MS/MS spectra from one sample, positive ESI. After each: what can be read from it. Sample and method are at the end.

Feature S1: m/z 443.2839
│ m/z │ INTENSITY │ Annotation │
│ 217.118 │ 100 │ C9H17N2O4+ │
│ 86.096 │ 33 │ C5H12N+ │
│ 218.120 │ 32 │  │
│ 227.175 │ 15 │ C12H23N2O2+ │
│ 199.110 │ 12 │  │
│ 183.105 │ 11 │  │
│ 128.112 │ 10 │  │
│ 199.176 │ 10 │  │
│ 261.036 │ 10 │  │
│ 188.112 │ 9 │  │
│ 441.221 │ 9 │  │
│ 195.073 │ 9 │ C4H11N4O5+ │
│ 400.997 │ 9 │  │
│ 420.724 │ 9 │  │
│ 87.043 │ 8 │  │
│ 303.164 │ 8 │ C12H23N4O5+ │
│ 362.176 │ 8 │  │
│ 397.253 │ 8 │  │
│ 139.069 │ 8 │  │
│ 138.055 │ 7 │ C7H8NO2+ │
│ 245.187 │ 7 │ C12H25N2O3+ │
│ 302.095 │ 7 │  │
Tentative composition C21H39N4O6+. A better scan would help confirm this. tR 2.2 min.

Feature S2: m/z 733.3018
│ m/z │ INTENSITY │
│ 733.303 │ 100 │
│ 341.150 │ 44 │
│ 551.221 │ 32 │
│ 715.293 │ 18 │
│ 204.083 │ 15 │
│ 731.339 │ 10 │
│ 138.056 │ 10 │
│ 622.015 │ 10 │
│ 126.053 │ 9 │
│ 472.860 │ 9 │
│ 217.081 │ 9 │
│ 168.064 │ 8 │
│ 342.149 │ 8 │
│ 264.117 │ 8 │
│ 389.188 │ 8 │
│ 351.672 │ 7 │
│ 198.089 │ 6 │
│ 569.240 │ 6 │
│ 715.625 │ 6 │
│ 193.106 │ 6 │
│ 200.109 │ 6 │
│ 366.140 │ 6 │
Mass differences fit H2O to 715.293. Tentative formulas, best first: C38H46N4O9P+, score 0.10. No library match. tR 2.0 min.

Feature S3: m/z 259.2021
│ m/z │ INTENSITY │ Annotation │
│ 100.112 │ 100 │ C6H14N+ │
│ 259.202 │ 27 │ C13H27N2O3+ precursor │
│ 253.061 │ 14 │  │
│ 235.051 │ 11 │  │
│ 86.101 │ 10 │  │
│ 130.113 │ 10 │  │
│ 75.967 │ 10 │  │
│ 89.107 │ 9 │ C4H13N2+ │
│ 123.045 │ 9 │ C7H7O2+ │
│ 132.101 │ 8 │ C6H14NO2+ │
│ 162.055 │ 8 │  │
│ 201.152 │ 8 │  │
│ 243.125 │ 7 │  │
│ 189.043 │ 7 │  │
│ 217.986 │ 7 │  │
│ 170.093 │ 7 │  │
│ 190.956 │ 6 │  │
│ 102.969 │ 6 │  │
│ 181.039 │ 6 │  │
│ 207.057 │ 6 │  │
│ 232.039 │ 6 │  │
│ 236.047 │ 6 │  │
Ion C13H27N2O3+, likely [M+H]+ of C13H26N2O3; structure open. Class: Carboxylic acids and derivatives. tR 1.9 min.

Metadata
Species: Homo sapiens
Acquired on: impact
Study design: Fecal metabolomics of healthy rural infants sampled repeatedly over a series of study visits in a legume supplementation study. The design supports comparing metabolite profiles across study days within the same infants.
Extract: ethanol-water (9:1)
Time: day 2
Method: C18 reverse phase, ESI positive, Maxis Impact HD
Clinical group: healthy
Material: feces
Dataset: Malawi Legume Study
Keywords: Stool, metabolomics
